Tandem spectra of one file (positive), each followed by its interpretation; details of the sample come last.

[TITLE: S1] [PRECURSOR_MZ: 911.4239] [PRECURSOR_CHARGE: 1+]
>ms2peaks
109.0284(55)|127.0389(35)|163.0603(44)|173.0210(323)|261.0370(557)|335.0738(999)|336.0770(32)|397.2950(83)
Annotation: Tentative composition C38H72O22P+. (p = 0.68). Retention time: 7.0 min.
Chance of each structure for C38H71O22P [M+H]+: LPIM2(17:0/0:0), CCCCCCCCCCCCCCCCC(=O)OCC(O)COP(=O)(O)OC1C(OC2OC(CO)C(O)C(O)C2O)C(O)C(O)C(O)C1OC1OC(CO)C(O)C(O)C1O 0.44; other 0.56
Peaks: 109.0284 C6H5O2+; 163.0603 C6H11O5+; 173.0210 C3H10O6P+; 261.0370 C6H14O9P+; 335.0738 C9H20O11P+; 397.2950 C23H41O5+

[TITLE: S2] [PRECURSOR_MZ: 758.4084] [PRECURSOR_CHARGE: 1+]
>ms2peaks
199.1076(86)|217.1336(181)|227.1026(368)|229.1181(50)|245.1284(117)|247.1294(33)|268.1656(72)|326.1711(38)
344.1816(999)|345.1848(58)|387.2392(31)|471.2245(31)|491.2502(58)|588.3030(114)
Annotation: C37H56N7O10+; most likely C37H55N7O10 as [M+H]+. No structure assigned. (p = 0.87). Retention time: 3.4 min.
Chance of each structure for C37H55N7O10 [M+H]+: CC(NC(=O)C(N)C(C)C)C(=O)N1CCCC1C(=O)NC(Cc1ccccc1)C(=O)N1CCCC1C(=O)NC(CCC(=O)O)C(=O)NC(C(=O)O)C(C)C (in silico) 0.22; other 0.78
Peaks: 199.1076 C9H15N2O3+; 217.1336 C13H17N2O+; 227.1026 C10H15N2O4+; 229.1181 C10H17N2O4+; 245.1284 C14H17N2O2+; 268.1656 C13H22N3O3+; 491.2502 C24H35N4O7+; 588.3030 C29H42N5O8+

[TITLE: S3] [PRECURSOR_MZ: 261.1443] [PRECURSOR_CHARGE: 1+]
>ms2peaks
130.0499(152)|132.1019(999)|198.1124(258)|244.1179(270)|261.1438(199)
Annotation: [M+H]+ of C11H20N2O5; a weak lead is gamma-Glutamylleucine, CC(C)CC(NC(=O)CCC(N)C(=O)O)C(=O)O or something close to it. (p = 0.67). Retention time: 1.0 min.
Chance of each structure for C11H20N2O5 [M+H]+: gamma-Glutamylleucine, CC(C)CC(NC(=O)CCC(N)C(=O)O)C(=O)O 0.67; gamma-Glu-Ile, CCC(C)C(NC(=O)CCC(N)C(=O)O)C(=O)O 0.09; other 0.24
Peaks: 130.0499 C5H8NO3+; 132.1019 C6H14NO2+; 198.1124 C10H16NO3+; 244.1179 C11H18NO5+; 261.1438 C11H21N2O5+ precursor

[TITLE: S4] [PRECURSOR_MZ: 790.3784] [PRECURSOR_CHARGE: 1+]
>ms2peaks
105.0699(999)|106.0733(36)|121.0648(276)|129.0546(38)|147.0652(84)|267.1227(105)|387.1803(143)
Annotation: Tentative composition C44H56NO12+. This ion alone may not settle the call. (p = 0.71). Retention time: 5.9 min.
Peaks: 105.0699 C8H9+; 121.0648 C8H9O+; 147.0652 C6H11O4+; 267.1227 C14H19O5+; 387.1803 C22H27O6+

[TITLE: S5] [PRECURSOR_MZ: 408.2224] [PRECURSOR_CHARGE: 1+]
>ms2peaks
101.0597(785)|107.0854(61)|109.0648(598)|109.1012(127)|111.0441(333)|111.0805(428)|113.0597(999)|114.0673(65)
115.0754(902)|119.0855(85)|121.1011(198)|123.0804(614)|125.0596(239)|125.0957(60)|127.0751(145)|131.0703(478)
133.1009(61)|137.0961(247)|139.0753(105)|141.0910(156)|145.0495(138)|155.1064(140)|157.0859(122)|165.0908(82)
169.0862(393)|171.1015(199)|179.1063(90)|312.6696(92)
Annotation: C18H34NO9+; most likely C18H30O9 as [M+NH4]+. No structure assigned. (p = 0.76). Retention time: 4.7 min.
Peaks: 101.0597 C5H9O2+; 107.0854 C8H11+; 109.0648 C7H9O+; 109.1012 C8H13+; 111.0441 C6H7O2+; 111.0805 C7H11O+; 113.0597 C6H9O2+; 115.0754 C6H11O2+; 119.0855 C9H11+; 121.1011 C9H13+; 123.0804 C8H11O+; 125.0596 C7H9O2+; 125.0957 C8H13O+; 127.0751 C7H11O2+; 131.0703 C6H11O3+; 133.1009 C10H13+; 137.0961 C9H13O+; 139.0753 C8H11O2+; 141.0910 C8H13O2+; 145.0495 C6H9O4+; 155.1064 C9H15O2+; 157.0859 C8H13O3+; 165.0908 C10H13O2+; 169.0862 C9H13O3+; 171.1015 C9H15O3+; 179.1063 C11H15O2+

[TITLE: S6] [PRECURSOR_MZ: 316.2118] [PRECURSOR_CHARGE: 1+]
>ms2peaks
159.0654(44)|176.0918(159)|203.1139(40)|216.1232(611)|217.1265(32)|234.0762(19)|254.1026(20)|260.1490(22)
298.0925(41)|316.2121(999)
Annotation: Tentatively COC(=O)CCC(=O)OCCN1C(C)(C)CC(O)CC1(C)C (C16H29NO5, [M+H]+). (p = 0.62). Retention time: 1.4 min.
Chance of each structure for C16H29NO5 [M+H]+: COC(=O)CCC(=O)OCCN1C(C)(C)CC(O)CC1(C)C 0.62; C=C(CC(=O)OC)OOCCN1C(C)(C)CC(O)CC1(C)C 0.06; COC(=O)CCC(=O)OCCN1C(C)(C)CCC(O)C1(C)C 0.03; other 0.29
Peaks: 159.0654 C7H11O4+; 176.0918 C7H14NO4+; 216.1232 C10H18NO4+; 316.2121 C16H30NO5+ precursor

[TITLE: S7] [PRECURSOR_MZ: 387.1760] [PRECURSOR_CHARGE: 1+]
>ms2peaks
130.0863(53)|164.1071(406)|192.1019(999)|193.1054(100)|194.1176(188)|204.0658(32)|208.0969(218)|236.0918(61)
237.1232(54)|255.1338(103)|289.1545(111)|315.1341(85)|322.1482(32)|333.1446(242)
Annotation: C17H27N2O8+; most likely C17H26N2O8 as [M+H]+. No structure assigned. (p = 0.86). Retention time: 1.3 min.
Peaks: 130.0863 C6H12NO2+; 164.1071 C10H14NO+; 192.1019 C11H14NO2+; 194.1176 C11H16NO2+; 208.0969 C11H14NO3+; 236.0918 C12H14NO4+; 237.1232 C12H17N2O3+; 255.1338 C12H19N2O4+; 289.1545 C16H21N2O3+; 315.1341 C17H19N2O4+; 333.1446 C17H21N2O5+

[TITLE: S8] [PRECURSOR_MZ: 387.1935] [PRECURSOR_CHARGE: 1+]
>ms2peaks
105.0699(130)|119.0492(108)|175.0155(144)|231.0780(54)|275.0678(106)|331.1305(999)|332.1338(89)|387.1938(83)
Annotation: Neutral losses: C4H8 to 331.1305. Small ions: 105.0699 C8H9+. Formula candidates: C19H32O6P+, score 0.31. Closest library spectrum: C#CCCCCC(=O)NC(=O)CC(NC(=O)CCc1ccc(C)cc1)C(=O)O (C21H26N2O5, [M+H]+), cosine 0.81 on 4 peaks; too weak to name it. Retention time: 6.4 min.

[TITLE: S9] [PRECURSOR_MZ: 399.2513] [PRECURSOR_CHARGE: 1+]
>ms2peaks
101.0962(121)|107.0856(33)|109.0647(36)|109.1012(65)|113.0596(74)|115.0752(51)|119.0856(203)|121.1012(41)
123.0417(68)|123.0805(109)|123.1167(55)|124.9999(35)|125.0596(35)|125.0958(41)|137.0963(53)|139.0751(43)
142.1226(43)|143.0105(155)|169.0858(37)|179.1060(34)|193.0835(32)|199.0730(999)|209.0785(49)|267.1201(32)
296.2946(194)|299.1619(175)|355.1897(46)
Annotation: [M+H]+ of C18H39O7P, probably Tri(butoxyethyl)phosphate, CCCCOCCOP(=O)(OCCOCCCC)OCCOCCCC. (p = 0.88). Retention time: 7.5 min.
Chance of each structure for C18H39O7P [M+H]+: Tri(butoxyethyl)phosphate, CCCCOCCOP(=O)(OCCOCCCC)OCCOCCCC 0.88; other 0.12
Peaks: 101.0962 C6H13O+; 109.1012 C8H13+; 113.0596 C6H9O2+; 115.0752 C6H11O2+; 119.0856 C9H11+; 121.1012 C9H13+; 123.0805 C8H11O+; 123.1167 C9H15+; 125.0958 C8H13O+; 137.0963 C9H13O+; 139.0751 C8H11O2+; 143.0105 C2H8O5P+; 199.0730 C6H16O5P+; 299.1619 C12H28O6P+; 355.1897 C15H32O7P+

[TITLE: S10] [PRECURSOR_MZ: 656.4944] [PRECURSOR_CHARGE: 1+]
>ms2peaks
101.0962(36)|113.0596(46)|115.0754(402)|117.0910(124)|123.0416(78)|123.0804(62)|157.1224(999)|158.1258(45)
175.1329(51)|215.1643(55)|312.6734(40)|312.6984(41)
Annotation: C33H70NO11+; most likely C33H66O11 as [M+NH4]+. No structure assigned. (p = 0.80). Retention time: 7.5 min.
Chance of each structure for C33H66O11 [M+NH4]+: C=CCOCC(C)OCC(C)OCC(C)OCC(C)OCC(C)OCC(C)OCC(C)OCC(C)OCC(C)OCC(C)O (in silico) 0.09; C=CCOC(C)COC(C)COC(C)COC(C)COC(C)COC(C)COC(C)COC(C)COC(C)COC(C)CO (in silico) 0.06; C=CCOCCCOCCCOCCCOCCCOCCCOCCCOCCCOCCCOCCCOCC(C)O 0.05; CCC(C)(C)C(=O)OCC(C)OCC(C)OCC(C)OCC(C)OCC(C)OCC(C)OCC(C)OCC(C)OCC(C)O 0.03; other 0.77
Peaks: 113.0596 C6H9O2+; 115.0754 C6H11O2+; 117.0910 C6H13O2+; 123.0804 C8H11O+; 157.1224 C9H17O2+; 175.1329 C9H19O3+; 215.1643 C12H23O3+

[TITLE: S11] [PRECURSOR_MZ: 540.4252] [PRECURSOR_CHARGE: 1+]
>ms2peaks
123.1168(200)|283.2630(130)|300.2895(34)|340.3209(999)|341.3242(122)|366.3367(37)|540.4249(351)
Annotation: C31H58NO6+; most likely C31H57NO6 as [M+H]+. No structure assigned. (p = 0.81). Retention time: 7.6 min.
Chance of each structure for C31H57NO6 [M+H]+: CCCCCCCCCCCCCCCC(=O)OCCN1C(C)(C)CC(OC(=O)CCC(=O)O)CC1(C)C (in silico) 0.23; other 0.77
Peaks: 123.1168 C9H15+; 283.2630 C18H35O2+; 340.3209 C21H42NO2+; 540.4249 C31H58NO6+ precursor

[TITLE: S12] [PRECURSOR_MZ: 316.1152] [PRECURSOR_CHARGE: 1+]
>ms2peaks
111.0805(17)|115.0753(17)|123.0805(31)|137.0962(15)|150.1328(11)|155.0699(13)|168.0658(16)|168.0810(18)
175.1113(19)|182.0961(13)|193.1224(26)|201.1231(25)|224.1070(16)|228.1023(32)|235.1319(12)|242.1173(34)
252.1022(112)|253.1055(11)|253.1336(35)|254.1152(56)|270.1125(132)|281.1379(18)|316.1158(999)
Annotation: Small ions: 168.0658 C8H10NO3+, 137.0962 C9H13O+, 123.0805 C8H11O+. Retention time: 3.8 min.

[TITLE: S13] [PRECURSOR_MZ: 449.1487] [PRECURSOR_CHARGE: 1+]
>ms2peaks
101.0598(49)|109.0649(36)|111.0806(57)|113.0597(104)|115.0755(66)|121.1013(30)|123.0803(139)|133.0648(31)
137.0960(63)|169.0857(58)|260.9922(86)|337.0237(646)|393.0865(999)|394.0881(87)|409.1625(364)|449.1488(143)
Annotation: Neutral losses: C4H8 to 393.0865. Small ions: 115.0755 C6H11O2+, 111.0806 C7H11O+. Retention time: 5.8 min.

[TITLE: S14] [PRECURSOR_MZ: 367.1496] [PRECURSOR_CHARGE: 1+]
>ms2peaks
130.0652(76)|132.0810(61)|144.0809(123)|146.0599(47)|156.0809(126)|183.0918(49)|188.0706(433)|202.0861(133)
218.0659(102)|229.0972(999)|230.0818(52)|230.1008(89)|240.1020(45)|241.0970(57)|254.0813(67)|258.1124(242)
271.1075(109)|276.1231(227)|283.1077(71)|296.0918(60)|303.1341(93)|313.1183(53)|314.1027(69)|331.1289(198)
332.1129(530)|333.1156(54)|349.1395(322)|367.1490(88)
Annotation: [M+H]+ of C17H22N2O7; probably 1-beta-D-Glucopyranosyl-L-tryptophan, NC(Cc1cn(C2OC(CO)C(O)C(O)C2O)c2ccccc12)C(=O)O or a near isomer. (p = 0.84). Retention time: 1.0 min.
Chance of each structure for C17H22N2O7 [M+H]+: Tryptophan 2-C-mannoside, NC(Cc1c(C2OC(CO)C(O)C(O)C2O)[nH]c2ccccc12)C(=O)O 0.30; 1-beta-D-Glucopyranosyl-L-tryptophan, NC(Cc1cn(C2OC(CO)C(O)C(O)C2O)c2ccccc12)C(=O)O 0.22; O=C(O)C1Cc2c([nH]c3ccccc23)C(C(O)C(O)C(O)C(O)CO)N1 0.03; other 0.45
Peaks: 130.0652 C9H8N+; 132.0810 C9H10N+; 144.0809 C10H10N+; 146.0599 C9H8NO+; 156.0809 C11H10N+; 183.0918 C12H11N2+; 188.0706 C11H10NO2+; 202.0861 C12H12NO2+; 218.0659 C8H12NO6+; 229.0972 C13H13N2O2+; 230.0818 C13H12NO3+; 240.1020 C15H14NO2+; 241.0970 C14H13N2O2+; 254.0813 C15H12NO3+; 258.1124 C15H16NO3+; 271.1075 C15H15N2O3+; 276.1231 C15H18NO4+; 283.1077 C16H15N2O3+; 296.0918 C17H14NO4+; 303.1341 C16H19N2O4+; 313.1183 C17H17N2O4+; 314.1027 C17H16NO5+; 331.1289 C17H19N2O5+; 332.1129 C17H18NO6+; 349.1395 C17H21N2O6+; 367.1490 C17H23N2O7+ precursor

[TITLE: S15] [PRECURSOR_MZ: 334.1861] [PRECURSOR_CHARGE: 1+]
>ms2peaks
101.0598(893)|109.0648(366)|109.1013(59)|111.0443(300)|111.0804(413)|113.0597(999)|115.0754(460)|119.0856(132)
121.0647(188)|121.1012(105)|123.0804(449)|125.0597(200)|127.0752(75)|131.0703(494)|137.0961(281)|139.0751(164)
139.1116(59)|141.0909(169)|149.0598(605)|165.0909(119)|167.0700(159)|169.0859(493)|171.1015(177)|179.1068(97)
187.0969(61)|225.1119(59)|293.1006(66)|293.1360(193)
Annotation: C15H28NO7+; most likely C15H24O7 as [M+NH4]+. No structure assigned. (p = 0.87). Retention time: 4.5 min.
Peaks: 101.0598 C5H9O2+; 109.0648 C7H9O+; 109.1013 C8H13+; 111.0443 C6H7O2+; 111.0804 C7H11O+; 113.0597 C6H9O2+; 115.0754 C6H11O2+; 119.0856 C9H11+; 121.0647 C8H9O+; 121.1012 C9H13+; 123.0804 C8H11O+; 125.0597 C7H9O2+; 127.0752 C7H11O2+; 131.0703 C6H11O3+; 137.0961 C9H13O+; 139.0751 C8H11O2+; 139.1116 C9H15O+; 141.0909 C8H13O2+; 149.0598 C9H9O2+; 165.0909 C10H13O2+; 167.0700 C9H11O3+; 169.0859 C9H13O3+; 171.1015 C9H15O3+; 179.1068 C11H15O2+; 187.0969 C9H15O4+; 225.1119 C12H17O4+

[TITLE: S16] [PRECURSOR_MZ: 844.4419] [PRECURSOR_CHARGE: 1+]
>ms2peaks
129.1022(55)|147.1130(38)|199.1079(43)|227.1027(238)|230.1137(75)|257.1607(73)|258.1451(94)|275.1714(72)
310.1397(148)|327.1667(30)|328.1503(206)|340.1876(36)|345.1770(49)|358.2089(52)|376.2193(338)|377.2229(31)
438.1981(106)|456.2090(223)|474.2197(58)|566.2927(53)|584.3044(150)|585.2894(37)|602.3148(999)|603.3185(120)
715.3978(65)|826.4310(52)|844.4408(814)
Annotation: Tentative composition C36H62N9O14+. (p = 0.68). Retention time: 1.9 min.
Peaks: 129.1022 C6H13N2O+; 199.1079 C9H15N2O3+; 257.1607 C11H21N4O3+; 715.3978 C31H55N8O11+; 826.4310 C36H60N9O13+; 844.4408 C36H62N9O14+ precursor

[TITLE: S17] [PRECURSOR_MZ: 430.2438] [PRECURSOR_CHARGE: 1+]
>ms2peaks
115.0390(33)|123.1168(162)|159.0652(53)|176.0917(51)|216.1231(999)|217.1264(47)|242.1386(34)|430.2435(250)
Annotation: [M+H]+ of C21H35NO8, probably COC(=O)CCC(=O)OCCN1C(C)(C)CC(OC(=O)CCC(=O)OC)CC1(C)C. (p = 0.77). Retention time: 3.0 min.
Chance of each structure for C21H35NO8 [M+H]+: COC(=O)CCC(=O)OCCN1C(C)(C)CC(OC(=O)CCC(=O)OC)CC1(C)C 0.77; other 0.23
Peaks: 123.1168 C9H15+; 159.0652 C7H11O4+; 176.0917 C7H14NO4+; 216.1231 C10H18NO4+; 430.2435 C21H36NO8+ precursor

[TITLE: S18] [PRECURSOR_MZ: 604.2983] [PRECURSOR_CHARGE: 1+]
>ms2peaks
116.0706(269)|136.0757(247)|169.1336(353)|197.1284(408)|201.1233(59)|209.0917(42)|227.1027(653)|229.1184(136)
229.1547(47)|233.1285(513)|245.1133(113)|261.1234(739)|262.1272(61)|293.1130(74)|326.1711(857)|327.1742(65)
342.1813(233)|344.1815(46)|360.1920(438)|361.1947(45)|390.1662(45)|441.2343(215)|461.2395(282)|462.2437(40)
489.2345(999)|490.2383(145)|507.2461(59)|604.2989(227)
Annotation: [M+H]+ of C29H41N5O9; probably beta-casochemotide-1, CC(C)C(NC(=O)C1CCCN1C(=O)C(N)Cc1ccc(O)cc1)C(=O)NC(CCC(=O)O)C(=O)N1CCCC1C(=O)O or a near isomer. (p = 0.74). Retention time: 2.3 min.
Chance of each structure for C29H41N5O9 [M+H]+: beta-casochemotide-1, CC(C)C(NC(=O)C1CCCN1C(=O)C(N)Cc1ccc(O)cc1)C(=O)NC(CCC(=O)O)C(=O)N1CCCC1C(=O)O 0.74; other 0.26
Peaks: 116.0706 C5H10NO2+; 136.0757 C8H10NO+; 169.1336 C9H17N2O+; 197.1284 C10H17N2O2+; 201.1233 C9H17N2O3+; 209.0917 C10H13N2O3+; 227.1027 C10H15N2O4+; 229.1184 C10H17N2O4+; 229.1547 C11H21N2O3+; 233.1285 C13H17N2O2+; 245.1133 C10H17N2O5+; 261.1234 C14H17N2O3+; 293.1130 C14H17N2O5+; 326.1711 C15H24N3O5+; 342.1813 C19H24N3O3+; 344.1815 C15H26N3O6+; 360.1920 C19H26N3O4+; 390.1662 C19H24N3O6+; 441.2343 C20H33N4O7+; 461.2395 C23H33N4O6+; 489.2345 C24H33N4O7+; 507.2461 C24H35N4O8+; 604.2989 C29H42N5O9+ precursor

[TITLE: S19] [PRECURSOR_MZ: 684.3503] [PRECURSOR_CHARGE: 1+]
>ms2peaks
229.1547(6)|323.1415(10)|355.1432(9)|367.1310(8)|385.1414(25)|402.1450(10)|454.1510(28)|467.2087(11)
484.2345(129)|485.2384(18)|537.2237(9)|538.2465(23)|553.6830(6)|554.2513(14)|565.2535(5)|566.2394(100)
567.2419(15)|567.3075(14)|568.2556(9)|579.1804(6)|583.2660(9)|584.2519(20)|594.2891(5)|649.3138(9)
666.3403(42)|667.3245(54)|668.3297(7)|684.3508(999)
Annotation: Neutral losses: NH3 to 667.3245, H2O to 666.3403. Formula candidates: C36H50N3O10+, score 0.27. Retention time: 3.4 min.

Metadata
Species: Streptomyces sp.
Acquired on: Q Exactive
Preparation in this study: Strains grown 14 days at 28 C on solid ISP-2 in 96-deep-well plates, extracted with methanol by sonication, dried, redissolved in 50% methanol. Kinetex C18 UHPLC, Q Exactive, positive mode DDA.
Material: culture extract
Method: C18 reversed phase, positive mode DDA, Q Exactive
Extract: methanol
Time: 14 days
Medium: ISP-2 agar
Title: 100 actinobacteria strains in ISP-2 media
